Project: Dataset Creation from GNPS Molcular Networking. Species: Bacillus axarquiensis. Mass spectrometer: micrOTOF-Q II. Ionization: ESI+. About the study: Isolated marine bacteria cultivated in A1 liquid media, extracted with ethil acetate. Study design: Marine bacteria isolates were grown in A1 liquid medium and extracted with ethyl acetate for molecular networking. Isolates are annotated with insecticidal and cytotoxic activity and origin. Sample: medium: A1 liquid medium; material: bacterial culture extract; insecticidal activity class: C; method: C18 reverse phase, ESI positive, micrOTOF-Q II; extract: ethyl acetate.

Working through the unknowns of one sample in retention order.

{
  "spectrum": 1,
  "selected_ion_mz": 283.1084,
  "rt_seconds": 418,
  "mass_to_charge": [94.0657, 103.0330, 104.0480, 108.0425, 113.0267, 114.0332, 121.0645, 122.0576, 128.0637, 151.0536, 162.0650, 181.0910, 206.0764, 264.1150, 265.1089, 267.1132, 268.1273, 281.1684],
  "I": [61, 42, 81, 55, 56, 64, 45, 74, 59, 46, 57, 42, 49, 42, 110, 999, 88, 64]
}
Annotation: By mass alone: 94.0657 C6H8N+. Formula candidates: C13H19N2O3S+, score 0.11.

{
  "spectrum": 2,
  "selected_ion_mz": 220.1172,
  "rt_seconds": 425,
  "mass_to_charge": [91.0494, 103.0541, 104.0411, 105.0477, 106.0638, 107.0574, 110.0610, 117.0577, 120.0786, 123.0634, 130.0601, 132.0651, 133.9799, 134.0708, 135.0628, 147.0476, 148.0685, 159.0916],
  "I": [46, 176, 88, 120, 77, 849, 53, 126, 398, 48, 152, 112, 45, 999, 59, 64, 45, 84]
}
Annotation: Formula candidates: C9H18NO5+, score 0.60. The first would be C9H17NO5 as [M+H]+. Assuming C9H18NO5+: peaks explained: 135.0628 C5H11O4+, 132.0651 C5H10NO3+, 123.0634 C4H11O4+, 120.0786 C8H10N+, 110.0610 C6H8NO+, 106.0638 C7H8N+, 103.0541 C8H7+.

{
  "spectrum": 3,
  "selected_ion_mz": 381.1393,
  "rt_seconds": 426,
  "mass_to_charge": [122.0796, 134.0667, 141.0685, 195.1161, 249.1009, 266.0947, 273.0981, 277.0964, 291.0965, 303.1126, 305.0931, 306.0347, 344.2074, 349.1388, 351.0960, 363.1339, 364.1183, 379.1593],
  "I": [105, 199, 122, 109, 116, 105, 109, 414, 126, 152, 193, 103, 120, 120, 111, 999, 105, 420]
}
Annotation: Neutral losses: C5H8O4 to 249.1009. By mass alone: 122.0796 C4H12NO3+.

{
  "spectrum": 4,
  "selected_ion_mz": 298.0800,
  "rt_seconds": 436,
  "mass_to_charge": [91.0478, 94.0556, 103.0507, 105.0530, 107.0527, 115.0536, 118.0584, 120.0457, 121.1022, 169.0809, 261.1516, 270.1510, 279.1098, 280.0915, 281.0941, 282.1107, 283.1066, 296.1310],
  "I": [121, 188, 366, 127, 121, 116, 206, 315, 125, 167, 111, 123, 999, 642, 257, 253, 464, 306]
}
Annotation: By mass alone: 105.0530 C4H9O3+.

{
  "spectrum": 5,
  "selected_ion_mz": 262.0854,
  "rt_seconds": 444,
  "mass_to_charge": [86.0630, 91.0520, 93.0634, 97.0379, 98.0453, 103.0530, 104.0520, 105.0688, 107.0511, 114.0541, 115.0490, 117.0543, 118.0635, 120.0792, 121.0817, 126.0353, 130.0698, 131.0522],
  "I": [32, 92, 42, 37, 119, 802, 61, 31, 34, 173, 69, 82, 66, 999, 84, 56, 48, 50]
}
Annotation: Formula candidates: C9H16N3O4S+, score 0.10.

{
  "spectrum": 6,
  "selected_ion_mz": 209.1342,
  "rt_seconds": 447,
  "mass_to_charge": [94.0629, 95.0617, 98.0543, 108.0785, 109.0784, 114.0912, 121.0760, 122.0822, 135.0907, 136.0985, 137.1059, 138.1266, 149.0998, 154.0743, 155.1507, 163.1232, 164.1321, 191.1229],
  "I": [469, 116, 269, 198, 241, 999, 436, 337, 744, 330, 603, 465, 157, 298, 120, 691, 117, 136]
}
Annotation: Neutral losses: H2O to 191.1229.

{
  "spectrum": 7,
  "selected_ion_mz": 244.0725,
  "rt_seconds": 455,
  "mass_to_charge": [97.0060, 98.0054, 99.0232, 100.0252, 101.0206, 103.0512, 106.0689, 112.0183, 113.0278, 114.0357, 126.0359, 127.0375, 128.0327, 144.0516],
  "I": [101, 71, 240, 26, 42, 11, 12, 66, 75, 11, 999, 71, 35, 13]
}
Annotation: Formula candidates: C9H14N3O3S+, score 0.44.

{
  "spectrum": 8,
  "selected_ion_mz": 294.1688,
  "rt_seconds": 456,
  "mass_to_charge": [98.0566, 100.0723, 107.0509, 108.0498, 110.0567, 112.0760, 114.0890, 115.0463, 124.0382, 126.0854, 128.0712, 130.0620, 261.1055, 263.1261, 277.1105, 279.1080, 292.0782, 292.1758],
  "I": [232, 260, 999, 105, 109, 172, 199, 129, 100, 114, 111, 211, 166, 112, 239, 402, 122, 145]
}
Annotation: Neutral losses: CH5N to 263.1261.

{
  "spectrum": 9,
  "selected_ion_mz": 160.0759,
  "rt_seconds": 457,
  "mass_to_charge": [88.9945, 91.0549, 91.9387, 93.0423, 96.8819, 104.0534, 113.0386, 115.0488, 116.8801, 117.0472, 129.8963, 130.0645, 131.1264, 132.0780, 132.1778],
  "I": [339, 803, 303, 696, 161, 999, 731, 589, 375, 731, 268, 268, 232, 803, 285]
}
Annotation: Tentative composition C10H10NO+. A better scan would help confirm this. Some main peaks are unassigned, so the spectrum may be mixed.

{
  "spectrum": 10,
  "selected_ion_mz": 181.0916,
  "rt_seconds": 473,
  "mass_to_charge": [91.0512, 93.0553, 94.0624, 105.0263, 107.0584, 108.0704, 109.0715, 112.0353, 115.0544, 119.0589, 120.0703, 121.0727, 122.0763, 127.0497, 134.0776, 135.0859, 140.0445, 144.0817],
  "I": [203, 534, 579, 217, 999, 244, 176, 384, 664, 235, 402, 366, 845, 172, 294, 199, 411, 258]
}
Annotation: Neutral losses: CH2O2 to 135.0859.

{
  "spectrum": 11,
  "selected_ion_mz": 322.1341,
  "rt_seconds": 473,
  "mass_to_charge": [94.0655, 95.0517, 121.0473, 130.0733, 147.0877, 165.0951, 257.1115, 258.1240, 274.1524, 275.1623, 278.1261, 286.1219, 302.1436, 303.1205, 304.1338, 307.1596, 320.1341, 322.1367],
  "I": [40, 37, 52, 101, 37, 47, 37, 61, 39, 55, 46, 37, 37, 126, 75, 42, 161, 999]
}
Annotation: By mass alone: 94.0655 C6H8N+.

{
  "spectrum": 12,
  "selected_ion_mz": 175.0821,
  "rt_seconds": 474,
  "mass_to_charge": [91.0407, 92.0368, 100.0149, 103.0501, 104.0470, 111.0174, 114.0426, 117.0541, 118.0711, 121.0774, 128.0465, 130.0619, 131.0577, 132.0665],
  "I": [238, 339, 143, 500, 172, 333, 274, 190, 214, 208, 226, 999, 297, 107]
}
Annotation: Neutral losses: CH3NO to 130.0619. Formula candidates: C5H11N4O3+, score 0.24.

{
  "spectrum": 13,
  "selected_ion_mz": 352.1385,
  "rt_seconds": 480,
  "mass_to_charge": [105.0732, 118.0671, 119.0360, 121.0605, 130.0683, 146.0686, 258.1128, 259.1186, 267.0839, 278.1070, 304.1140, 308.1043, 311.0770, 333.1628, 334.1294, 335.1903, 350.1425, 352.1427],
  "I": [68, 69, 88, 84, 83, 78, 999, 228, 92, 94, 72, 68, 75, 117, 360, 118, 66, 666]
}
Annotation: Neutral losses: H2O to 334.1294. Formula candidates: C12H27NNaO7S+, score 0.11.

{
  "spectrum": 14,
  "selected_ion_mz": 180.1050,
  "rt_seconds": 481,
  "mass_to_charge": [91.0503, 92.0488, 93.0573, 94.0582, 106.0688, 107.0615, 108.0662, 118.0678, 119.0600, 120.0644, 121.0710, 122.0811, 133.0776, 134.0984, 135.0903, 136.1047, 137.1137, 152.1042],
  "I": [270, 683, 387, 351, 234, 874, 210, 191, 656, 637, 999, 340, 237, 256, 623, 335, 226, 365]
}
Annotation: Neutral losses: CH2O2 to 134.0984.

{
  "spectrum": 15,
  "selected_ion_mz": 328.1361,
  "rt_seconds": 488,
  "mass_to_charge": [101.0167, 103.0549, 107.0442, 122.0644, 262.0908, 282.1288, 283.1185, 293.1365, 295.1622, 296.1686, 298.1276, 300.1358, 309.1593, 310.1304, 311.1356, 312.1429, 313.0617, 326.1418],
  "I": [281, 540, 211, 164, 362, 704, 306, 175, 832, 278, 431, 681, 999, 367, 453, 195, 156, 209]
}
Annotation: Neutral losses: CH2O to 298.1276, CH2O2 to 282.1288.

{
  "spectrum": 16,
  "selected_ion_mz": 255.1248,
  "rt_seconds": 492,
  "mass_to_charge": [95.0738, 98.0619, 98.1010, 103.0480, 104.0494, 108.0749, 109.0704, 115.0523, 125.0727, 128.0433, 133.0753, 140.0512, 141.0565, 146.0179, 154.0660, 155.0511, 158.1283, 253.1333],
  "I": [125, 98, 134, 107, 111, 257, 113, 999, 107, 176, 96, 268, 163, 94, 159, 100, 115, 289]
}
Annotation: By mass alone: 104.0494 C7H6N+, 103.0480 C3H7N2O2+.

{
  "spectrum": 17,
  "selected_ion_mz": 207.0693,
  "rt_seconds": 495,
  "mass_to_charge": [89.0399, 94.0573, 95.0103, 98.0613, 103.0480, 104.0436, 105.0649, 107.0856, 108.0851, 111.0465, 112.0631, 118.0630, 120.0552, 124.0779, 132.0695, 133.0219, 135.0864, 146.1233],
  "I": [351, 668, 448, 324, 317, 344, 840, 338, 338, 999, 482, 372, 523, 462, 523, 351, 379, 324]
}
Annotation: By mass alone: 103.0480 C3H7N2O2+.

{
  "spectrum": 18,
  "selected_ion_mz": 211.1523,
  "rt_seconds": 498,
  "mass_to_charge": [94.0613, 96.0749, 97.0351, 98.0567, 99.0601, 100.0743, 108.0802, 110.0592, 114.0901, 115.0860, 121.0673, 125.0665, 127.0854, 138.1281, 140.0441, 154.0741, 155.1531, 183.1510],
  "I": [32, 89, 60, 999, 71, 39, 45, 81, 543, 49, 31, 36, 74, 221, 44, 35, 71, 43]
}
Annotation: By mass alone: 155.1531 C9H19N2+.

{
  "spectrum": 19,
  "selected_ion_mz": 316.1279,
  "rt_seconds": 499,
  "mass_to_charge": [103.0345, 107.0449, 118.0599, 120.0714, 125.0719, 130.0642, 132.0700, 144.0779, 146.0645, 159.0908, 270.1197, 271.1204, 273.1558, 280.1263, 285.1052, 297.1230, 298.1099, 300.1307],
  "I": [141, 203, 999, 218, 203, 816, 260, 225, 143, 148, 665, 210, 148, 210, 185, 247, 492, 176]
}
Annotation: Formula candidates: C16H18N3O4+, score 0.69. The first would be C16H17N3O4 as [M+H]+. Assuming C16H18N3O4+: fragment formulas: 270.1197 C15H16N3O2+, 159.0908 C10H11N2+, 130.0642 C9H8N+, 125.0719 C6H9N2O+, 118.0599 C3H8N3O2+, 107.0449 C2H7N2O3+.

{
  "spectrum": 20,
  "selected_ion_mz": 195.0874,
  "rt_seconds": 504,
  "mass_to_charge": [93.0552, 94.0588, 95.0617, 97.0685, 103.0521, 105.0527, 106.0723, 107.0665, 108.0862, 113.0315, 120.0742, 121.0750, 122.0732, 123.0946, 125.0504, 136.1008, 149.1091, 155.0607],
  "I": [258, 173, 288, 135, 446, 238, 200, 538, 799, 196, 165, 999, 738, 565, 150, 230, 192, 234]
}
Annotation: By mass alone: 95.0617 C5H7N2+.

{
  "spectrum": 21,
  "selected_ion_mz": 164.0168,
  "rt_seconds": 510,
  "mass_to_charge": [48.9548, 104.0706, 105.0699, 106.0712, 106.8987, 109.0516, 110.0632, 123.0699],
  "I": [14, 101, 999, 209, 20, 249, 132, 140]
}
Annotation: Not annotated.

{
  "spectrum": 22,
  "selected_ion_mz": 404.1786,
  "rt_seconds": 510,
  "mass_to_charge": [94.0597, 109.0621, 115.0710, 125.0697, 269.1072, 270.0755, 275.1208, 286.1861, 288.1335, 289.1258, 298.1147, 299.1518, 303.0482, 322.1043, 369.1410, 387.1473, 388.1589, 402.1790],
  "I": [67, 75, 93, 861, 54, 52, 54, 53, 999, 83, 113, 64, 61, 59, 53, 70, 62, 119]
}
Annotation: Formula candidates: C20H26N3O6+, score 0.24.

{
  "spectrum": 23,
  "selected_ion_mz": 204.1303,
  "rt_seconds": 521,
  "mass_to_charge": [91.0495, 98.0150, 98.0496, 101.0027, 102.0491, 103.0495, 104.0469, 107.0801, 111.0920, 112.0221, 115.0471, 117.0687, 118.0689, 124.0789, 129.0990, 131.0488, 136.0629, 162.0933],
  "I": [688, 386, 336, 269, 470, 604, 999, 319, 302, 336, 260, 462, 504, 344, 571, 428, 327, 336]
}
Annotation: Neutral losses: C2H5NO2 to 129.0990. By mass alone: 111.0920 C6H11N2+.

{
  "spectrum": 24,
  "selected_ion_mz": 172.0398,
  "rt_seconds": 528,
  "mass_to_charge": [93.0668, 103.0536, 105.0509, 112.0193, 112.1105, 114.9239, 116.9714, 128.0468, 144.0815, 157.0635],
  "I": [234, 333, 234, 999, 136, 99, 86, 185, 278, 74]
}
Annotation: Neutral losses: C2H4O2 to 112.0193.

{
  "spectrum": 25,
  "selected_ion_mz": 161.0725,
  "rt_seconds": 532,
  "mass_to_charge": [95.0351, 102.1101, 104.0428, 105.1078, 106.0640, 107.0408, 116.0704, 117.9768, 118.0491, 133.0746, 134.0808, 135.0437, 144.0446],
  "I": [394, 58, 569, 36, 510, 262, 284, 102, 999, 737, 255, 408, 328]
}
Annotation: Neutral losses: 3 H2O to 107.0408.
